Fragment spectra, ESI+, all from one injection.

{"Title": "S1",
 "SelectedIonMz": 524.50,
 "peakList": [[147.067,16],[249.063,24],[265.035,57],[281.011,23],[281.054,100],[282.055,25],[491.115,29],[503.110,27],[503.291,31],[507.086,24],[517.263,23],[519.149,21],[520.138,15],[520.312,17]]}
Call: Reads as siloxane background ion. A better scan would help confirm this. Eluted at 6.3 min.

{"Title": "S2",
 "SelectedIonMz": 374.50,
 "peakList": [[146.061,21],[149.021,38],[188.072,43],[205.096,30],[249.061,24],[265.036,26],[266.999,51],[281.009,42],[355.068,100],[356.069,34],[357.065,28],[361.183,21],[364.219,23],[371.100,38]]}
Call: Reads as siloxane background ion. A better scan would help confirm this. Eluted at 6.3 min.

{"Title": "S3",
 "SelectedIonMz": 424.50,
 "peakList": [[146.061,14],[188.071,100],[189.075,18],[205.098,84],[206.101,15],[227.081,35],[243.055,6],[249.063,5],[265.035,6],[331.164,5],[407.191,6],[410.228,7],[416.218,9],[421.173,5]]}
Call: Reads as siloxane background ion. A better scan would help confirm this. Eluted at 6.3 min.

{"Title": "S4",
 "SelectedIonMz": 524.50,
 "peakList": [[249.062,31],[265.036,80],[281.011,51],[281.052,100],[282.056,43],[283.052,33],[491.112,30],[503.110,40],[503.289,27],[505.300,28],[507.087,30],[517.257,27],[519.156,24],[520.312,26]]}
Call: Reads as siloxane background ion. A better scan would help confirm this. Eluted at 6.3 min.

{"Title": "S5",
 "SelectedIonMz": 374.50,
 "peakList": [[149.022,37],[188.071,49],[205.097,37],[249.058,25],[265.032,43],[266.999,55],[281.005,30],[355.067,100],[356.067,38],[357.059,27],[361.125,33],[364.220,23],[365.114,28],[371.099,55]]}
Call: Reads as siloxane background ion. A better scan would help confirm this. Eluted at 6.3 min.

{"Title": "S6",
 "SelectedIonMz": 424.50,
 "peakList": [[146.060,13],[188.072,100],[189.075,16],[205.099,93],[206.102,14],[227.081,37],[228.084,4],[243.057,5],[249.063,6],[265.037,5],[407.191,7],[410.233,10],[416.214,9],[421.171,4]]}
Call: Reads as siloxane background ion. A better scan would help confirm this. Eluted at 6.3 min.

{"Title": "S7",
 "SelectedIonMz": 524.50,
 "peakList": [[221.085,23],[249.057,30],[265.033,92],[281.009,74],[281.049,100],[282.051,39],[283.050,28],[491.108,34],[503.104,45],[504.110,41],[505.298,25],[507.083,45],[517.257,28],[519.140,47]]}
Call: Reads as siloxane background ion. A better scan would help confirm this. Eluted at 6.3 min.

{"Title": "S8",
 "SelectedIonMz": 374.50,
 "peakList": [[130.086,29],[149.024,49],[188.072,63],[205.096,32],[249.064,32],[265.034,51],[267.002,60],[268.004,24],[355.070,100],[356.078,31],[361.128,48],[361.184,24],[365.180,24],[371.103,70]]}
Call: Reads as siloxane background ion. A better scan would help confirm this. Eluted at 6.4 min.

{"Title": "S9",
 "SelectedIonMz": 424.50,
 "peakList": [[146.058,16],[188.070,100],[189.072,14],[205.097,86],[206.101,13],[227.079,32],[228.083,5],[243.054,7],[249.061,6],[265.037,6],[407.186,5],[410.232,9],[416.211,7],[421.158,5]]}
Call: Reads as siloxane background ion. A better scan would help confirm this. Eluted at 6.4 min.

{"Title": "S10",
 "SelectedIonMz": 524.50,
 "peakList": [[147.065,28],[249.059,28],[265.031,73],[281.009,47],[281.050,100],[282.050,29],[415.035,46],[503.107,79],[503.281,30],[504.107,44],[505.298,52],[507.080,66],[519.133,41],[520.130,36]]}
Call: Reads as siloxane background ion. A better scan would help confirm this. Eluted at 6.4 min.

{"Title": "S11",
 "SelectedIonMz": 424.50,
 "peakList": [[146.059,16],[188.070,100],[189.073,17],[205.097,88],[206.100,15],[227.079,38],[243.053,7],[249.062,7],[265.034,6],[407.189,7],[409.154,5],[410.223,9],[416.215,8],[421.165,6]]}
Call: Reads as siloxane background ion. A better scan would help confirm this. Eluted at 6.4 min.

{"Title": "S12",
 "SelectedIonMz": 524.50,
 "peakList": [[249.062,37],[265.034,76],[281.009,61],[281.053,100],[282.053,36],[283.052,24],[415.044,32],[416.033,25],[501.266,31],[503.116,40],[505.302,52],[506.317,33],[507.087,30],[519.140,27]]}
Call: Reads as siloxane background ion. A better scan would help confirm this. Eluted at 6.4 min.

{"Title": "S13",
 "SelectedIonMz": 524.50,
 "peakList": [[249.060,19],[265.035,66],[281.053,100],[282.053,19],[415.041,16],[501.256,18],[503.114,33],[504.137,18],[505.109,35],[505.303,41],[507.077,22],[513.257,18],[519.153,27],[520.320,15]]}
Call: Reads as siloxane background ion. A better scan would help confirm this. Eluted at 6.4 min.

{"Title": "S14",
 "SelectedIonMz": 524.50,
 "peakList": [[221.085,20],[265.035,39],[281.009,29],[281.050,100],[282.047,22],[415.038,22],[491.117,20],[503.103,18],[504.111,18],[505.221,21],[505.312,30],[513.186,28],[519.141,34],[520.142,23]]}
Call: Reads as siloxane background ion. A better scan would help confirm this. Eluted at 6.4 min.

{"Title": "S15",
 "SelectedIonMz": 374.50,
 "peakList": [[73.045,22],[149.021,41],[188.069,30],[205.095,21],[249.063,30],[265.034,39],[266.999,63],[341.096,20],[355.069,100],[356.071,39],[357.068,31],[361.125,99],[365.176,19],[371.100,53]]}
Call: Reads as siloxane background ion. A better scan would help confirm this. Eluted at 6.4 min.

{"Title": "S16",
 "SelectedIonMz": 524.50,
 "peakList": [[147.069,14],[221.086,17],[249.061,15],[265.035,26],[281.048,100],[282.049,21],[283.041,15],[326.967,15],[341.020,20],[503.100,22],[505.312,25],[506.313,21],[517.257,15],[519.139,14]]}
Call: Reads as siloxane background ion. A better scan would help confirm this. Eluted at 6.4 min.

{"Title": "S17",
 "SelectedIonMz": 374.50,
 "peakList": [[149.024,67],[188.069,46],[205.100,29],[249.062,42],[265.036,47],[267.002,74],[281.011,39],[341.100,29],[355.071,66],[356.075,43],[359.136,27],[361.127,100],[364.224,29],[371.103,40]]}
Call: Reads as siloxane background ion. A better scan would help confirm this. Eluted at 6.4 min.

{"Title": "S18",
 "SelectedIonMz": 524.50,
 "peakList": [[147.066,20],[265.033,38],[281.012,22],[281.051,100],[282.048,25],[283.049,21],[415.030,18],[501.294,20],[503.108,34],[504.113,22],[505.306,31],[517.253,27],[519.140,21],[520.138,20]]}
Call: Reads as siloxane background ion. A better scan would help confirm this. Eluted at 6.4 min.

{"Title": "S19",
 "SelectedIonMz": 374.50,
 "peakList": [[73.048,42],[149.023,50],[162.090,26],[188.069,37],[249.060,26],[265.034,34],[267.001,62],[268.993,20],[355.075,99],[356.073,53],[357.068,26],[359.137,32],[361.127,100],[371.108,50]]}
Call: Reads as siloxane background ion. A better scan would help confirm this. Eluted at 6.4 min.

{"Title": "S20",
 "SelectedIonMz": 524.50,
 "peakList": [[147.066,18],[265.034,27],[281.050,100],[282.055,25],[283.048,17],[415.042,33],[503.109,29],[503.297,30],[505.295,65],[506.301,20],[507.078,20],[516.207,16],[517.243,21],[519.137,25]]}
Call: Reads as siloxane background ion. A better scan would help confirm this. Eluted at 6.4 min.

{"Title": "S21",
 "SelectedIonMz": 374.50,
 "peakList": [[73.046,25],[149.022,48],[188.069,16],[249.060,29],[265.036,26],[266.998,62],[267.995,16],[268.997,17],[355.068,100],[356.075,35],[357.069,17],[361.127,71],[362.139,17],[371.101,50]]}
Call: Reads as siloxane background ion. A better scan would help confirm this. Eluted at 6.4 min.

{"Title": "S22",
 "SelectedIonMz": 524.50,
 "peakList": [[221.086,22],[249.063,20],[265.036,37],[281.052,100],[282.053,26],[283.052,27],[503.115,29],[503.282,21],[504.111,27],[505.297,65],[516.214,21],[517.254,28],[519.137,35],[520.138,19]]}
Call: Reads as siloxane background ion. A better scan would help confirm this. Eluted at 6.4 min.

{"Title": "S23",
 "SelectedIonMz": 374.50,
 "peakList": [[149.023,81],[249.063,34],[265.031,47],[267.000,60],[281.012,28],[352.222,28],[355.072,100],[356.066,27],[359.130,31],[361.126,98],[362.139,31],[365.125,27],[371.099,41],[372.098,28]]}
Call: Reads as siloxane background ion. A better scan would help confirm this. Eluted at 6.4 min.

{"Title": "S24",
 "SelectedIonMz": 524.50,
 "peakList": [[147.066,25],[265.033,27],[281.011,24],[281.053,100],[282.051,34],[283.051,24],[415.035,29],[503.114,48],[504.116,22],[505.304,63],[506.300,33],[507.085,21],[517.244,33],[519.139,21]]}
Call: Reads as siloxane background ion. A better scan would help confirm this. Eluted at 6.4 min.

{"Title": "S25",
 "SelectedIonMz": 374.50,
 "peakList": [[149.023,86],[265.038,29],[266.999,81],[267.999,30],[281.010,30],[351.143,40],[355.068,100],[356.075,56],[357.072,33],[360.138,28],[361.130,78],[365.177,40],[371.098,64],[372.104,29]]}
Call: Reads as siloxane background ion. A better scan would help confirm this. Eluted at 6.5 min.

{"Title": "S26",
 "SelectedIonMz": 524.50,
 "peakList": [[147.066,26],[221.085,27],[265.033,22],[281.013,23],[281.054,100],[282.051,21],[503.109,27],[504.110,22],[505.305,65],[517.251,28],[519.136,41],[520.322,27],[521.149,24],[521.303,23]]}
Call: Reads as siloxane background ion. A better scan would help confirm this. Eluted at 6.5 min.

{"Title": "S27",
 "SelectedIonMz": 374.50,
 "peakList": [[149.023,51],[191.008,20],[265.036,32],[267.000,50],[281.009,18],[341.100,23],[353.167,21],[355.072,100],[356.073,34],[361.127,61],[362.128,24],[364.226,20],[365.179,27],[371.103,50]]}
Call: Reads as siloxane background ion. A better scan would help confirm this. Eluted at 6.5 min.

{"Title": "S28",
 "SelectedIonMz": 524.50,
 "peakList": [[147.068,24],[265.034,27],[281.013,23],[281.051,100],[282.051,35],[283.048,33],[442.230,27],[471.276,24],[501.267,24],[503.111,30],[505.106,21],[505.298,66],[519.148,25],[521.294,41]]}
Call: Reads as siloxane background ion. A better scan would help confirm this. Eluted at 6.5 min.

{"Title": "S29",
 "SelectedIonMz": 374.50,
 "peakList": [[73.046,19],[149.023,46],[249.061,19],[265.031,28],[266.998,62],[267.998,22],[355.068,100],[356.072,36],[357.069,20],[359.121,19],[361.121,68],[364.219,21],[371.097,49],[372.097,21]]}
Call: Reads as siloxane background ion. A better scan would help confirm this. Eluted at 6.5 min.

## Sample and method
Sample origin: Homo sapiens
Acquired on: TripleTOF 5600+
Study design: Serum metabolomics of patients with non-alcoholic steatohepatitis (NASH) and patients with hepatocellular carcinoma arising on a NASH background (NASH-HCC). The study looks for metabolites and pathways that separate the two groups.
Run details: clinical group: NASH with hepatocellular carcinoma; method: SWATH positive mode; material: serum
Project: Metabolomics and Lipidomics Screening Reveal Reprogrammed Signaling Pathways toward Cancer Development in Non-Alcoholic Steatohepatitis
Tags: NASH, HCC, Cancer, Metabolomics
Accession: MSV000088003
